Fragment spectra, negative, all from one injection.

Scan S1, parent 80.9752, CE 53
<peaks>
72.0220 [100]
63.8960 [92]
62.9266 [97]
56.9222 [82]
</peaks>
Likely inorganic or metal-containing ion. Retention time: 1.1 min.

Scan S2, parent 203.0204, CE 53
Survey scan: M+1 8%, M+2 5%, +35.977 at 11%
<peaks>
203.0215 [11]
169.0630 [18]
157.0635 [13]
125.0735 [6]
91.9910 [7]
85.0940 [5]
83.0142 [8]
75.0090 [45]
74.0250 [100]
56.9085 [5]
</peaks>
Small ions: 83.0142 C4H3O2-, 75.0090 C2H3O3-. Retention time: 1.6 min.

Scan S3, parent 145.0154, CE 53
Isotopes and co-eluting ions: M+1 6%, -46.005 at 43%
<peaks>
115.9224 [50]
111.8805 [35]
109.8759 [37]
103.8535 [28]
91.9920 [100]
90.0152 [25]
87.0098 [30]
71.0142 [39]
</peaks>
Precursor loses C2H2O3 to 71.0142. Small ions: 71.0142 C3H3O2-. Retention time: 1.8 min.

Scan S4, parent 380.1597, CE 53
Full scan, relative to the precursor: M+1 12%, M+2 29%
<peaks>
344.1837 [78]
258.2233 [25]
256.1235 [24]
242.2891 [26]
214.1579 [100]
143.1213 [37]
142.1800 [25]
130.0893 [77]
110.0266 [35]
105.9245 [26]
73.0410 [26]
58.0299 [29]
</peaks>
Precursor loses HCl to 344.1837. Small ions: 73.0410 C2H5N2O-, 58.0299 C2H4NO-. Retention time: 1.8 min.

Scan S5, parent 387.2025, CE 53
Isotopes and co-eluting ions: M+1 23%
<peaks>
387.2039 [100] [precursor]
227.0943 [15]
198.0042 [16]
113.0258 [21]
110.0463 [14]
103.0660 [13]
91.9910 [30]
89.0872 [13]
85.0301 [39] [C4H5O2-]
75.0090 [71] [C2H3O3-]
72.9934 [41] [C2HO3-]
71.0141 [70] [C3H3O2-]
59.0140 [39] [C2H3O2-]
57.0344 [30] [C3H5O-]
</peaks>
Likely formula C19H32O8 ([M-H]-, ion C19H31O8-). Retention time: 2.0 min.

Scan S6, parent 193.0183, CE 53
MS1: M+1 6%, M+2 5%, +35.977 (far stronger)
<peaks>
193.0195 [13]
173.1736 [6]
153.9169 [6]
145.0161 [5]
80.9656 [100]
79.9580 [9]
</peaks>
Likely inorganic or metal-containing ion. Retention time: 2.0 min.

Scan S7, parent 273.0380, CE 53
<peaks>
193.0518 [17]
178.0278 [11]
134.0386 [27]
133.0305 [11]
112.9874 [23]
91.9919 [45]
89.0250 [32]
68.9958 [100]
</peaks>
Tentative composition C7H14O9P-. This spectrum alone may not be enough to confirm it. Some main peaks are unassigned, so the spectrum may be mixed. The spectrum may be mixed. Retention time: 2.6 min.

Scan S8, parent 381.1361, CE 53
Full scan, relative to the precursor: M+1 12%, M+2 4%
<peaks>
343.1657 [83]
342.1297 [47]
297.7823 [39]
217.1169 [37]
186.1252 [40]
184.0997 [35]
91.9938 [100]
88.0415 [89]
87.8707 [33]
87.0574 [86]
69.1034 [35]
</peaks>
Tentative composition C14H24ClN4O6-. The selected precursor is its M+2 isotope peak. Retention time: 2.6 min.

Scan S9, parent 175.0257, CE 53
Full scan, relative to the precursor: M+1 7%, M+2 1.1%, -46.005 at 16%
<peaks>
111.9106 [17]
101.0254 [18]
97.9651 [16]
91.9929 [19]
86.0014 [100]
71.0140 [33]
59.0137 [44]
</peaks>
Precursor loses C2H2O3 to 101.0254. Small ions: 71.0140 C3H3O2-, 59.0137 C2H3O2-. Retention time: 2.8 min.

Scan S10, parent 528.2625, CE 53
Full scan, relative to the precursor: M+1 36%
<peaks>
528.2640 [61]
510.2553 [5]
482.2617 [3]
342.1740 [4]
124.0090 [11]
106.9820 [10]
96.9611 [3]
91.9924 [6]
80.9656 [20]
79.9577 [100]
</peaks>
Tentative formulas, best first: C26H42NO8S- (score 0.13, explains 47%). Retention time: 3.3 min.

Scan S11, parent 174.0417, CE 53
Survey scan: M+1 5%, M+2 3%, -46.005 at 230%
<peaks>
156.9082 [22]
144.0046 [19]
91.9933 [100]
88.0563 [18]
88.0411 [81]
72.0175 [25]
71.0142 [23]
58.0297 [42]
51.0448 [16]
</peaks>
Precursor loses C3H2O3 to 88.0411. Small ions: 71.0142 C3H3O2-, 58.0297 C2H4NO-. Retention time: 4.4 min.

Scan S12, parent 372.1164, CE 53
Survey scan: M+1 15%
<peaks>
180.9559 [17]
118.1125 [14]
105.0204 [75]
91.9905 [100]
75.0092 [16] [C2H3O3-]
72.9934 [30] [C2HO3-]
65.0617 [12]
</peaks>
Tentative composition C13H18N5O8-. This ion alone may not settle the call. Retention time: 4.4 min.

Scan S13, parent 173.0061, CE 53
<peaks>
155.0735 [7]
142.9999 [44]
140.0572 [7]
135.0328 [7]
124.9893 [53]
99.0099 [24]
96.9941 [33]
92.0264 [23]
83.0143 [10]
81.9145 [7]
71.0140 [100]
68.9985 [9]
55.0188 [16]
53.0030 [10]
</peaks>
Small ions: 71.0140 C3H3O2-. The spectrum may be mixed. Retention time: 4.6 min.

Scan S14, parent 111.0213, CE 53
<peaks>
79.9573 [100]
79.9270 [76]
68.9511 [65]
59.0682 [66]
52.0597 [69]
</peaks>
Likely inorganic or metal-containing ion. Retention time: 5.3 min.

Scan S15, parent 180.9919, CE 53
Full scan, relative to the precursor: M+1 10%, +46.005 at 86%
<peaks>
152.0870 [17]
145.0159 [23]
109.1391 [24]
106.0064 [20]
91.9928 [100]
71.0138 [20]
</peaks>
Precursor loses HCl to 145.0159. Small ions: 71.0138 C3H3O2-. Retention time: 5.4 min.

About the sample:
Species: Mus musculus
Instrument: Thermo Q Exactive Orbitrap
Sample: time: 4 h after injection; treatment: vehicle (saline); material: duodenum intestinal content; sample source: Intestinal content; chromatography: HILIC; Merck SeQuant ZIC-HILIC (150 x 2.1 mm, 5 µm); treatment group: Vehicle
Title: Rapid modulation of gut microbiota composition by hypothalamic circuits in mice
